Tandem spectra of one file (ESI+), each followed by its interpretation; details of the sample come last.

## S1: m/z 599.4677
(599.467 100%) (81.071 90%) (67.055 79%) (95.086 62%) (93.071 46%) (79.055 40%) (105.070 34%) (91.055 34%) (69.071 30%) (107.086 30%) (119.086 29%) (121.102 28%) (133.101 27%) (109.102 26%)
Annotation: Tentative composition C38H63O5+. CE 27.5.
Peak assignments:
- 67.055 = C5H7+
- 69.071 = C5H9+
- 79.055 = C6H7+
- 81.071 = C6H9+
- 91.055 = C7H7+
- 93.071 = C7H9+
- 95.086 = C7H11+
- 105.070 = C8H9+
- 107.086 = C8H11+
- 109.102 = C8H13+
- 119.086 = C9H11+
- 121.102 = C9H13+
- 133.101 = C10H13+
- 599.467 = precursor

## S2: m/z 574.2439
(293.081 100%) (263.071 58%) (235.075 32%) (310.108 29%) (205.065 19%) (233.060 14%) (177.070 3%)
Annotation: Tentative formulas, best first: C33H36NO8+ (score 0.82, explains 87%). The first would be C33H35NO8 as [M+H]+. Under C33H36NO8+: peaks explained: 310.108 C18H16NO4+, 293.081 C18H13O4+, 263.071 C17H11O3+, 235.075 C16H11O2+, 233.060 C16H9O2+, 205.065 C15H9O+. CE 27.5.

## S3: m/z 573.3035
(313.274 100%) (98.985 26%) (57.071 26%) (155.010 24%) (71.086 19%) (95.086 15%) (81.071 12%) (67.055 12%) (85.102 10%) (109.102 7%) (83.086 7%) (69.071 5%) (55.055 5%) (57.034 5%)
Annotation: Likely the lipid LPI 16:0 (C25H49O12P, [M+H]+). CE 27.5.
Peak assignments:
- 55.055 = C4H7+
- 57.034 = C3H5O+
- 57.071 = C4H9+
- 67.055 = C5H7+
- 69.071 = C5H9+
- 71.086 = C5H11+
- 81.071 = C6H9+
- 83.086 = C6H11+
- 85.102 = C6H13+
- 95.086 = C7H11+
- 98.985 = H4O4P+
- 109.102 = C8H13+
- 155.010 = C3H8O5P+
- 313.274 = C19H37O3+

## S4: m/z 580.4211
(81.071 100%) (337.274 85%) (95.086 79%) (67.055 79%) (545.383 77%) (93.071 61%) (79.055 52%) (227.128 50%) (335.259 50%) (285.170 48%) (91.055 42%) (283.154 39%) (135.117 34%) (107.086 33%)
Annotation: Tentative composition C33H58NO7+. CE 27.5.
Peak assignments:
- 67.055 = C5H7+
- 79.055 = C6H7+
- 81.071 = C6H9+
- 91.055 = C7H7+
- 93.071 = C7H9+
- 95.086 = C7H11+
- 107.086 = C8H11+
- 135.117 = C10H15+
- 227.128 = C12H19O4+
- 283.154 = C15H23O5+
- 285.170 = C15H25O5+
- 335.259 = C21H35O3+
- 337.274 = C21H37O3+

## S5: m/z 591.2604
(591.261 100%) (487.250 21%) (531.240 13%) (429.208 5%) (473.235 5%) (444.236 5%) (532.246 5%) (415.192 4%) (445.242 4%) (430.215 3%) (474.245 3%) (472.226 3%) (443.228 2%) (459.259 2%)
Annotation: Tentative composition C35H35N4O5+. CE 27.5.
Chance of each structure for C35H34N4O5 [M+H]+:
- C=CC1=C(C)C2=NC1=CC1=NC(=Cc3[nH]c(c(=C(O)CC(=O)OC)c3C)=CC3=NC(=C2)C(C)=C3CCC(=O)O)C(C=C)=C1C 7%
- C=Cc1c(C)c2cc3nc(c4c5nc(cc6[nH]c(cc1[nH]2)c(C)c6CC)C(C)=C5C(=O)OC(=O)C4)C1(CC1CC(=O)O)C3C 5%
- not listed 88%
Peak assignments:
- 429.208 = C29H25N4+
- 445.242 = C32H31NO+•
- 473.235 = C31H29N4O+
- 474.245 = C33H32NO2+
- 531.240 = C33H31N4O3+
- 591.261 = precursor

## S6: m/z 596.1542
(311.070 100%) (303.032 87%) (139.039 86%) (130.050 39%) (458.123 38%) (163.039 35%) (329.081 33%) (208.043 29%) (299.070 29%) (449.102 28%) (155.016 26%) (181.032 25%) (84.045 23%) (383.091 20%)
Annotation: Low-mass fragments fit 139.039 C7H7O3+, 130.050 C5H8NO3+. Tentative formulas, best first: C25H30N3O12S+ (score 0.14, explains 96%). CE 27.5.

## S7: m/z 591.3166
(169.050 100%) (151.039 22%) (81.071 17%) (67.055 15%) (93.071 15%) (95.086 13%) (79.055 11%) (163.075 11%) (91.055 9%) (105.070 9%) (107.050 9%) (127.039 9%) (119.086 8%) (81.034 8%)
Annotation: Tentative composition C32H47O10+. CE 27.5.
Peak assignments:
- 67.055 = C5H7+
- 79.055 = C6H7+
- 81.034 = C5H5O+
- 81.071 = C6H9+
- 91.055 = C7H7+
- 93.071 = C7H9+
- 95.086 = C7H11+
- 105.070 = C8H9+
- 107.050 = C7H7O+
- 119.086 = C9H11+
- 127.039 = C6H7O3+
- 151.039 = C8H7O3+
- 163.075 = C10H11O2+
- 169.050 = C8H9O4+

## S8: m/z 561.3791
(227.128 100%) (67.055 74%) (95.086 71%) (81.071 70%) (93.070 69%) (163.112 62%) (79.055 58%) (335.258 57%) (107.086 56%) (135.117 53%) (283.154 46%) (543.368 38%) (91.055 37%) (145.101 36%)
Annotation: Ion C33H53O7+, likely [M+H]+ of C33H52O7; structure open. CE 27.5.
Peak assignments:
- 67.055 = C5H7+
- 79.055 = C6H7+
- 81.071 = C6H9+
- 91.055 = C7H7+
- 93.070 = C7H9+
- 95.086 = C7H11+
- 107.086 = C8H11+
- 135.117 = C10H15+
- 145.101 = C11H13+
- 163.112 = C11H15O+
- 227.128 = C12H19O4+
- 283.154 = C15H23O5+
- 335.258 = C21H35O3+
- 543.368 = C33H51O6+

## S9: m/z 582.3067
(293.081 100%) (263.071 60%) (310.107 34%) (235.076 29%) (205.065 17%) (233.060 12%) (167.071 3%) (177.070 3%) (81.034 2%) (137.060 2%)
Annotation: Tentative formulas, best first: C33H44NO8+ (score 0.79, explains 88%). The first would be C33H43NO8 as [M+H]+. Under C33H44NO8+: assigned ions: 310.107 C18H16NO4+, 293.081 C18H13O4+, 263.071 C17H11O3+, 235.076 C16H11O2+, 233.060 C16H9O2+, 205.065 C15H9O+. CE 27.5.

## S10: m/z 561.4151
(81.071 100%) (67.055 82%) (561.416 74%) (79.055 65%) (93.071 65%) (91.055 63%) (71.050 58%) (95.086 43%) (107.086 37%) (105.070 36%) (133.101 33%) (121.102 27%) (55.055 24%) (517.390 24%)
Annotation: Tentative composition C34H57O6+. CE 27.5.
Peak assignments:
- 55.055 = C4H7+
- 67.055 = C5H7+
- 71.050 = C4H7O+
- 79.055 = C6H7+
- 81.071 = C6H9+
- 91.055 = C7H7+
- 93.071 = C7H9+
- 95.086 = C7H11+
- 105.070 = C8H9+
- 107.086 = C8H11+
- 121.102 = C9H13+
- 133.101 = C10H13+
- 517.390 = C32H53O5+
- 561.416 = precursor

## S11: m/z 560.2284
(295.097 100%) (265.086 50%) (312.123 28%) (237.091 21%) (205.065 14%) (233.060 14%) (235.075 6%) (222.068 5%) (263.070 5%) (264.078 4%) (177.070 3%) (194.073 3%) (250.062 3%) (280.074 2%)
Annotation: Tentative formulas, best first: C32H34NO8+ (score 0.80, explains 97%). The first would be C32H33NO8 as [M+H]+. Under C32H34NO8+: assigned ions: 312.123 C18H18NO4+, 295.097 C18H15O4+, 265.086 C17H13O3+, 263.070 C17H11O3+, 237.091 C16H13O2+, 235.075 C16H11O2+, 233.060 C16H9O2+, 205.065 C15H9O+. CE 27.5.

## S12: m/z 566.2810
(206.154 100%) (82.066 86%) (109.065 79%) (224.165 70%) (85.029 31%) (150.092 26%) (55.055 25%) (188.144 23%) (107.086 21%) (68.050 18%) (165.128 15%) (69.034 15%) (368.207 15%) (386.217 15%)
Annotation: Ion C25H44NO13+, likely [M+H]+ of C25H43NO13; structure open. CE 27.5.
Peak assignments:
- 55.055 = C4H7+
- 68.050 = C4H6N+
- 69.034 = C4H5O+
- 82.066 = C5H8N+
- 85.029 = C4H5O2+
- 107.086 = C8H11+
- 109.065 = C7H9O+
- 150.092 = C9H12NO+
- 165.128 = C11H17O+
- 188.144 = C13H18N+
- 206.154 = C13H20NO+
- 224.165 = C13H22NO2+
- 368.207 = C19H30NO6+
- 386.217 = C19H32NO7+

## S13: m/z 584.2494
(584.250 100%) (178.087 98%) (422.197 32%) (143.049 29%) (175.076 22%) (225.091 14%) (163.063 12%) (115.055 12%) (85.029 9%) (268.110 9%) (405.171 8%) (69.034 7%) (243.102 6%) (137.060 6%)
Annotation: Tentative composition C31H38NO10+. CE 27.5.
Peak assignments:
- 69.034 = C4H5O+
- 85.029 = C4H5O2+
- 115.055 = C9H7+
- 137.060 = C8H9O2+
- 143.049 = C10H7O+
- 163.063 = C9H9NO2+•
- 175.076 = C11H11O2+
- 178.087 = C10H12NO2+
- 225.091 = C15H13O2+
- 243.102 = C15H15O3+
- 405.171 = C25H25O5+
- 422.197 = C25H28NO5+
- 584.250 = precursor

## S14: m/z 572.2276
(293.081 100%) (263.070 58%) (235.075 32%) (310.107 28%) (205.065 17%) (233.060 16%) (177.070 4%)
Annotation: Tentative formulas, best first: C33H34NO8+ (score 0.52, explains 90%); C25H38N3O10S+ (score 0.12, explains 94%). The first would be C33H33NO8 as [M+H]+. Under C33H34NO8+: main product ions: 310.107 C18H16NO4+, 293.081 C18H13O4+, 263.070 C17H11O3+, 235.075 C16H11O2+, 233.060 C16H9O2+, 205.065 C15H9O+. CE 27.5.

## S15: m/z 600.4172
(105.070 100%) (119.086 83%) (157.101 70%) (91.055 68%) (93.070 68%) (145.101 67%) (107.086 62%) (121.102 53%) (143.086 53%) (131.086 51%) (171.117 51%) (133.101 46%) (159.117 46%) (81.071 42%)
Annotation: Low-mass fragments fit 171.117 C13H15+, 159.117 C12H15+, 157.101 C12H13+, 145.101 C11H13+, 143.086 C11H11+, 133.101 C10H13+, 131.086 C10H11+, 121.102 C9H13+, 119.086 C9H11+, 107.086 C8H11+, 105.070 C8H9+, 93.070 C7H9+, 91.055 C7H7+. CE 27.5.

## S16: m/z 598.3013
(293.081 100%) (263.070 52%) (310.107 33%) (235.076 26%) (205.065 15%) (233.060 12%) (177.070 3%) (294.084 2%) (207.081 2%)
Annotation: Tentative formulas, best first: C33H44NO9+ (score 0.82, explains 96%). Under C33H44NO9+: peaks explained: 310.107 C18H16NO4+, 293.081 C18H13O4+, 263.070 C17H11O3+, 235.076 C16H11O2+, 233.060 C16H9O2+, 205.065 C15H9O+. CE 27.5.

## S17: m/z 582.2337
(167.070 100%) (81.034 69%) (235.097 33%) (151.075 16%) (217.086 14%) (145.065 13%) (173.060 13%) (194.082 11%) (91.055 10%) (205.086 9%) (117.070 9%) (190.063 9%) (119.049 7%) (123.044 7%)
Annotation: Low-mass fragments fit 123.044 C7H7O2+, 117.070 C9H9+, 91.055 C7H7+. CE 27.5.

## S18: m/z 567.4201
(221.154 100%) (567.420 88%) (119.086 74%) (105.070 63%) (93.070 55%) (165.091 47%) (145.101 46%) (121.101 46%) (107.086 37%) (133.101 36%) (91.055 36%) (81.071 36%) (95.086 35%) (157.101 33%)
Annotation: Ion C40H55O2+, likely [M+H]+ of C40H54O2; structure open. Class: Prenol lipids. CE 27.5.
Chance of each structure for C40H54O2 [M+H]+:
- Diatoxanthin, CC(C#CC1=C(C)CC(O)CC1(C)C)=CC=CC(C)=CC=CC=C(C)C=CC=C(C)C=CC1=C(C)CC(O)CC1(C)C 7%
- CC(C#CC1=C(C)CCCC1(C)C)=CC=CC(C)=CC=CC=C(C)C=CC=C(C)C=CC12OC(CC1(C)C)CC2(C)O (in silico) 3%
- not listed 90%
Peak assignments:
- 81.071 = C6H9+
- 91.055 = C7H7+
- 93.070 = C7H9+
- 95.086 = C7H11+
- 105.070 = C8H9+
- 107.086 = C8H11+
- 119.086 = C9H11+
- 121.101 = C9H13+
- 133.101 = C10H13+
- 145.101 = C11H13+
- 157.101 = C12H13+
- 165.091 = C10H13O2+
- 221.154 = C14H21O2+
- 567.420 = precursor

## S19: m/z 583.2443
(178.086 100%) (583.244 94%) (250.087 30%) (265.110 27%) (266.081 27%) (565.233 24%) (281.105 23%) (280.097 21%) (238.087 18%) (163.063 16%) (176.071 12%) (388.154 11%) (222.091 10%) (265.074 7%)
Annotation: Ion C34H35N2O7+, likely [M+H]+ of C34H34N2O7; structure open. CE 27.5.
Peak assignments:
- 163.063 = C9H9NO2+•
- 176.071 = C10H10NO2+
- 178.086 = C10H12NO2+
- 222.091 = C15H12NO+
- 238.087 = C15H12NO2+
- 250.087 = C16H12NO2+
- 265.110 = C17H15NO2+•
- 266.081 = C16H12NO3+
- 280.097 = C17H14NO3+
- 281.105 = C17H15NO3+•
- 388.154 = C24H22NO4+
- 565.233 = C34H33N2O6+
- 583.244 = precursor

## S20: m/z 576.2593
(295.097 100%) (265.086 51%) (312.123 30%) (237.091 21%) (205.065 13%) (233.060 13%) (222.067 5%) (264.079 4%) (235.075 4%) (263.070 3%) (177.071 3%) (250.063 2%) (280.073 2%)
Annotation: Tentative formulas, best first: C33H38NO8+ (score 0.76, explains 95%). The first would be C33H37NO8 as [M+H]+. Under C33H38NO8+: assigned ions: 312.123 C18H18NO4+, 295.097 C18H15O4+, 265.086 C17H13O3+, 237.091 C16H13O2+, 233.060 C16H9O2+, 205.065 C15H9O+. CE 27.5.

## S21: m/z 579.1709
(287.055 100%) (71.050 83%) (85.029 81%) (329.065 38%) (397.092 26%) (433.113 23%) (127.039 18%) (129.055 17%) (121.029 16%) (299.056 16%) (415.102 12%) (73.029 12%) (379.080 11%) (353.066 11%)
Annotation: Ion C27H31O14+, likely [M+H]+ of C27H30O14; structure open. Class: Flavonoids. CE 27.5.
Chance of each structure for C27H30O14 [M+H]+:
- CC1OC(OC2C(Oc3c(-c4ccc(O)cc4)oc4cc(O)cc(O)c4c3=O)OC(C)C(O)C2O)C(O)C(O)C1O 23%
- CC1OC(OC2C(C)OC(Oc3c(-c4ccc(O)cc4)oc4cc(O)cc(O)c4c3=O)C(O)C2O)C(O)C(O)C1O 4%
- CC1OC(OC2C(O)C(C)OC(Oc3c(-c4ccc(O)cc4)oc4cc(O)cc(O)c4c3=O)C2O)C(O)C(O)C1O 4%
- not listed 69%
Peak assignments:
- 71.050 = C4H7O+
- 73.029 = C3H5O2+
- 85.029 = C4H5O2+
- 121.029 = C7H5O2+
- 127.039 = C6H7O3+
- 129.055 = C6H9O3+
- 287.055 = C15H11O6+
- 299.056 = C16H11O6+
- 353.066 = C19H13O7+
- 397.092 = C21H17O8+

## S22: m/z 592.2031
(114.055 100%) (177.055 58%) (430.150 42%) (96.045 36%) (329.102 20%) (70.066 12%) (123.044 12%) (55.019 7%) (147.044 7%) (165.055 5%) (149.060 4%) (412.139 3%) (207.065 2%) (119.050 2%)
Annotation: Tentative composition C28H34NO13+. CE 27.5.
Peak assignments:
- 55.019 = C3H3O+
- 70.066 = C4H8N+
- 96.045 = C5H6NO+
- 114.055 = C5H8NO2+
- 123.044 = C7H7O2+
- 147.044 = C9H7O2+
- 149.060 = C9H9O2+
- 165.055 = C9H9O3+
- 177.055 = C10H9O3+
- 329.102 = C18H17O6+
- 430.150 = C22H24NO8+

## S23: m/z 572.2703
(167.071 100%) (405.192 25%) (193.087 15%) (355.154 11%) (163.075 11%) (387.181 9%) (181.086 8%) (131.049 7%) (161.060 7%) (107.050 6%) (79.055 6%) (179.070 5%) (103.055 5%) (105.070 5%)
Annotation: [M+NH4]+ of C27H38O12; a weak lead is Ssioriside, COc1cc(CC(CO)C(COC2OCC(O)C(O)C2O)Cc2cc(OC)c(O)c(OC)c2)cc(OC)c1O or something close to it. Class: Lignan glycosides. CE 27.5.
Chance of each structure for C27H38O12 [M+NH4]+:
- Ssioriside, COc1cc(CC(CO)C(COC2OCC(O)C(O)C2O)Cc2cc(OC)c(O)c(OC)c2)cc(OC)c1O 68%
- not listed 32%
Peak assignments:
- 79.055 = C6H7+
- 103.055 = C8H7+
- 105.070 = C8H9+
- 107.050 = C7H7O+
- 131.049 = C9H7O+
- 161.060 = C10H9O2+
- 163.075 = C10H11O2+
- 167.071 = C9H11O3+
- 179.070 = C10H11O3+
- 181.086 = C10H13O3+
- 193.087 = C11H13O3+
- 405.192 = C22H29O7+

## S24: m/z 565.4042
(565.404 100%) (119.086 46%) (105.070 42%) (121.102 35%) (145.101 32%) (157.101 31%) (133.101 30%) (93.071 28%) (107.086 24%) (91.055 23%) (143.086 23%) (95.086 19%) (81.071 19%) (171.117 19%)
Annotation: [M+H]+ of C40H52O2; a weak lead is CC(C#CC1=C(C)CC(O)CC1(C)C)=CC=CC(C)=CC=CC=C(C)C=CC=C(C)C#CC1C(C)=CC(O)CC1(C)C or something close to it. Class: Prenol lipids. CE 27.5.
Chance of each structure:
- violaxanthin, CC(C=CC=C(C)C=CC12OC1(C)CC(O)CC2(C)C)=CC=CC=C(C)C=CC=C(C)C=CC12OC1(C)CC(O)CC2(C)C as [M+H-2H2O]+ 5%
- CC(C#CC1=C(C)CC(O)CC1(C)C)=CC=CC(C)=CC=CC=C(C)C=CC=C(C)C#CC1C(C)=CC(O)CC1(C)C as [M+H]+ 5%
- not listed 90%
Peak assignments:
- 81.071 = C6H9+
- 91.055 = C7H7+
- 93.071 = C7H9+
- 95.086 = C7H11+
- 105.070 = C8H9+
- 107.086 = C8H11+
- 119.086 = C9H11+
- 121.102 = C9H13+
- 133.101 = C10H13+
- 143.086 = C11H11+
- 145.101 = C11H13+
- 157.101 = C12H13+
- 171.117 = C13H15+
- 565.404 = precursor

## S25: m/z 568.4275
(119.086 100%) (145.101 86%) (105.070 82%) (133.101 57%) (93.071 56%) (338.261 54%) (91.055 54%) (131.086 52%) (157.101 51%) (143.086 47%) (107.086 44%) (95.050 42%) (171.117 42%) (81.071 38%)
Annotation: Low-mass fragments fit 171.117 C13H15+, 157.101 C12H13+, 145.101 C11H13+, 143.086 C11H11+, 133.101 C10H13+, 131.086 C10H11+, 119.086 C9H11+, 107.086 C8H11+, 105.070 C8H9+, 95.050 C6H7O+, 93.071 C7H9+, 91.055 C7H7+. CE 27.5.

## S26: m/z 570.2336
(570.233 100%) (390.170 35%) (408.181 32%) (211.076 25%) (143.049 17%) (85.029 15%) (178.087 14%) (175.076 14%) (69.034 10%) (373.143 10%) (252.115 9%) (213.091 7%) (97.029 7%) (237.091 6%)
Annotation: Tentative composition C30H36NO10+. CE 27.5.
Peak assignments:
- 69.034 = C4H5O+
- 85.029 = C4H5O2+
- 97.029 = C5H5O2+
- 143.049 = C10H7O+
- 175.076 = C11H11O2+
- 178.087 = C10H12NO2+
- 211.076 = C14H11O2+
- 213.091 = C14H13O2+
- 237.091 = C16H13O2+
- 252.115 = C17H16O2+•
- 373.143 = C24H21O4+
- 390.170 = C24H24NO4+
- 408.181 = C24H26NO5+
- 570.233 = precursor

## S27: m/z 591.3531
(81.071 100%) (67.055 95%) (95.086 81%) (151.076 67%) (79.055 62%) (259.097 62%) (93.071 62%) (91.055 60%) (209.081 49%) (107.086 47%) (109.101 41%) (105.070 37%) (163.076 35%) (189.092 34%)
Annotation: Tentative composition C33H51O9+. CE 27.5.
Peak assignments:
- 67.055 = C5H7+
- 79.055 = C6H7+
- 81.071 = C6H9+
- 91.055 = C7H7+
- 93.071 = C7H9+
- 95.086 = C7H11+
- 105.070 = C8H9+
- 107.086 = C8H11+
- 109.101 = C8H13+
- 151.076 = C9H11O2+
- 163.076 = C10H11O2+
- 189.092 = C12H13O2+
- 209.081 = C11H13O4+
- 259.097 = C15H15O4+

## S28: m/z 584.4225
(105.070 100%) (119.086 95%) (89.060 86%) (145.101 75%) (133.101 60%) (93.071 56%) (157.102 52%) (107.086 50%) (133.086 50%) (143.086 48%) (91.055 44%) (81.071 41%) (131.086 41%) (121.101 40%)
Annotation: Low-mass fragments fit 157.102 C12H13+, 145.101 C11H13+, 143.086 C11H11+, 133.101 C10H13+, 133.086 C6H13O3+, 131.086 C10H11+, 121.101 C9H13+, 119.086 C9H11+, 107.086 C8H11+, 105.070 C8H9+, 93.071 C7H9+, 91.055 C7H7+, 89.060 C4H9O2+. CE 27.5.

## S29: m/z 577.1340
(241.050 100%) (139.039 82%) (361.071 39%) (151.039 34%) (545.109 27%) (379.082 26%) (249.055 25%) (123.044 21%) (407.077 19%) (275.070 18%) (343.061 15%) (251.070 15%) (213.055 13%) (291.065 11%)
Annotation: Tentative composition C30H25O12+. CE 27.5.
Peak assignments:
- 123.044 = C7H7O2+
- 139.039 = C7H7O3+
- 151.039 = C8H7O3+
- 213.055 = C13H9O3+
- 241.050 = C14H9O4+
- 249.055 = C16H9O3+
- 251.070 = C16H11O3+
- 275.070 = C18H11O3+
- 291.065 = C18H11O4+
- 343.061 = C21H11O5+
- 361.071 = C21H13O6+
- 379.082 = C21H15O7+
- 407.077 = C22H15O8+
- 545.109 = C29H21O11+

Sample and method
Study organism: Laurus nobilis
Mass spectrometer: Q Exactive
Dataset: Reference metabolome of Laurus nobilis, several tissues, redundant spectra removed
